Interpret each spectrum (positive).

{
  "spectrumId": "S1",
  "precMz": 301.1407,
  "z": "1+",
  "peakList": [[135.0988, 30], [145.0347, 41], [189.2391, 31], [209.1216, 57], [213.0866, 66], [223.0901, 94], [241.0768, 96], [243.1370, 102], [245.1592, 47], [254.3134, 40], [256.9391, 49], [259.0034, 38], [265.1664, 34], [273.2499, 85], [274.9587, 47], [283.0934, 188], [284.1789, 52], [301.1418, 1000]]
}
Ion formula probably C16H22NaO4+. Observed at 1919 s.

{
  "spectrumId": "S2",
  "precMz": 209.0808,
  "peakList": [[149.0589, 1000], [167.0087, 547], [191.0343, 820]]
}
The ion is C11H13O4+. Some main peaks are unassigned, so the spectrum may be mixed. Observed at 1922 s.

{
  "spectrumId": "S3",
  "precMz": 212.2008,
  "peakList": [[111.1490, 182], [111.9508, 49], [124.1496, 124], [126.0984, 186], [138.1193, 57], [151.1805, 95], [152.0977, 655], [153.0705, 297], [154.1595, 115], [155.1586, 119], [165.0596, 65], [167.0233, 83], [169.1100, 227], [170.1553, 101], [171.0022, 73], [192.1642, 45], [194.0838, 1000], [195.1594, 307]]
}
Ion formula probably C13H26NO+. Some main peaks are unassigned, so the spectrum may be mixed. Observed at 1924 s.

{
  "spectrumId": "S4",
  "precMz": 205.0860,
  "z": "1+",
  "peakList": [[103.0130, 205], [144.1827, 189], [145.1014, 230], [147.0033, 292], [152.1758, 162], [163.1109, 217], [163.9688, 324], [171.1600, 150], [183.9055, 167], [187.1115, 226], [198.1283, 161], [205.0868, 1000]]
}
Ion formula probably C12H13O3+. This scan alone may not settle the call. Observed at 1932 s.

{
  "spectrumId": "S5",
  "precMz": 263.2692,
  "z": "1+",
  "peakList": [[104.9923, 297], [132.1385, 1000, "C7H18NO+ loss of C7H17NO"], [245.1526, 26], [245.2272, 35]]
}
Ion formula probably C14H35N2O2+. (p = 0.74). Observed at 1941 s.

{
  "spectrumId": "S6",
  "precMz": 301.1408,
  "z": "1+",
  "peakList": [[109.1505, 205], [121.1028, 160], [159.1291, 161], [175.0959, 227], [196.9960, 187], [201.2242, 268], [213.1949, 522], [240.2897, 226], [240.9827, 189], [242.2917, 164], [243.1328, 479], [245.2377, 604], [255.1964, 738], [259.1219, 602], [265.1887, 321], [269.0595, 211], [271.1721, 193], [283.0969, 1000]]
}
Ion formula probably C16H22NaO4+. Observed at 1944 s.

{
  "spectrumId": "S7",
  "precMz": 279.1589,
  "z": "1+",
  "peakList": [[149.0237, 1000, "C8H5O3+ loss of C8H18O"], [156.9434, 27], [160.1128, 26], [175.0913, 25], [279.1568, 171, "C16H23O4+ (precursor)"]]
}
C16H23O4+; most likely C16H22O4 as [M+H]+. No structure assigned. Class: Benzene and substituted derivatives. (p = 0.77). Observed at 1944 s.
Structure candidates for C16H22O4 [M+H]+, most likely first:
- Dibutyl phthalate, CCCCOC(=O)c1ccccc1C(=O)OCCCC: 27%
- Diisobutyl phthalate, CC(C)COC(=O)c1ccccc1C(=O)OCC(C)C: 7%
- Octyl hydrogen phthalate, CCCCCCCCOC(=O)c1ccccc1C(=O)O: 7%
- none of these: 59%

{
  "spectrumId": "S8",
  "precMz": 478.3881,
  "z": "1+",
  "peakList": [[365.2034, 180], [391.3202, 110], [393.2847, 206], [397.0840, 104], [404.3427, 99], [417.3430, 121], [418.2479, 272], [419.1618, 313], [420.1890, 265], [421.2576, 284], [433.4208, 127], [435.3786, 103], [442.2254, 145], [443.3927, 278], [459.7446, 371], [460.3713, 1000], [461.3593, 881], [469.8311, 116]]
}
Ion formula probably C29H52NO4+. Observed at 1949 s.

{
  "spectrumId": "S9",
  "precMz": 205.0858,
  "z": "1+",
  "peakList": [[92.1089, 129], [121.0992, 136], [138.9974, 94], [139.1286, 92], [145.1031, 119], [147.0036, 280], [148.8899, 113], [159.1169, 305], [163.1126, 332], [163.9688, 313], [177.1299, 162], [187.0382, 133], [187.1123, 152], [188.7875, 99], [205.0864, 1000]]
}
Likely siloxane background ion. This scan alone may not settle the call. (p = 0.93). Observed at 1957 s.

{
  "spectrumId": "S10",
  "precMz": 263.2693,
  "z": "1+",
  "peakList": [[104.9923, 314], [132.1386, 1000, "C7H18NO+ loss of C7H17NO"], [180.9787, 20], [245.1528, 22], [245.2265, 34]]
}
Ion formula probably C14H35N2O2+. (p = 0.74). Observed at 1965 s.

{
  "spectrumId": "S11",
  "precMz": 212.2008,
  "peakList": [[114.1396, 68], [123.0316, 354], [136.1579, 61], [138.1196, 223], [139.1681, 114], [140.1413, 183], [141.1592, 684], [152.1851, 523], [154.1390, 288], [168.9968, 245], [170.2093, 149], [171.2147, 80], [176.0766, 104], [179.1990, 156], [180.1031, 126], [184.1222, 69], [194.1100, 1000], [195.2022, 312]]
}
Ion formula probably C13H26NO+. This scan alone may not settle the call. Some main peaks are unassigned, so the spectrum may be mixed. Observed at 1967 s.

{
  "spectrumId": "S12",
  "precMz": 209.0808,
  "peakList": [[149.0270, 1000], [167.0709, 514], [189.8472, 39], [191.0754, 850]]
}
C11H13O4+; most likely C11H12O4 as [M+H]+. No structure assigned. Some main peaks are unassigned, so the spectrum may be mixed. Observed at 1972 s.

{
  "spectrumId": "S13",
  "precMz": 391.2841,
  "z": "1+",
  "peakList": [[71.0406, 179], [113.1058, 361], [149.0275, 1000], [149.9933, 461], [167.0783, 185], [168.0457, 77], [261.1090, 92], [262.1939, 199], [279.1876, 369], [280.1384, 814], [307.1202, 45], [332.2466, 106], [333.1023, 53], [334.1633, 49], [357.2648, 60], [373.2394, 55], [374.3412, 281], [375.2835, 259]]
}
Ion formula probably C24H39O4+. Some main peaks are unassigned, so the spectrum may be mixed. Observed at 1978 s.

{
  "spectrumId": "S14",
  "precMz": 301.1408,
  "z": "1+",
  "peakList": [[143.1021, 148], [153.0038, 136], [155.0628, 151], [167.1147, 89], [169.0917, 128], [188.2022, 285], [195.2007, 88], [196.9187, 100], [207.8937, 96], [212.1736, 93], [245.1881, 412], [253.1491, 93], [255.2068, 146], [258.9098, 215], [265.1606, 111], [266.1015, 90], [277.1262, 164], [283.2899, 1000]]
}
Ion formula probably C16H22NaO4+. Observed at 1981 s.

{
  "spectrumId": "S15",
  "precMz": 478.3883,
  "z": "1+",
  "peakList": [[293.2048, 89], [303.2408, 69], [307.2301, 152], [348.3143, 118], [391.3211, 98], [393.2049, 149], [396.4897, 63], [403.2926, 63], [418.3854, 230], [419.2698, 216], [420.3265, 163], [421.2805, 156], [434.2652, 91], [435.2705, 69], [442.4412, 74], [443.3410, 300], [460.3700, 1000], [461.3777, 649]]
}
Ion formula probably C29H52NO4+. Some main peaks are unassigned, so the spectrum may be mixed. Observed at 1986 s.

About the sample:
Source: Homo sapiens
Instrument: LTQ Orbitrap Velos
Treatment: mock infection (no virus)
Extract: chloroform/methanol lipid phase (MPLEx)
Material: hepatocarcinoma cell line cells
Time: 8 h
Method: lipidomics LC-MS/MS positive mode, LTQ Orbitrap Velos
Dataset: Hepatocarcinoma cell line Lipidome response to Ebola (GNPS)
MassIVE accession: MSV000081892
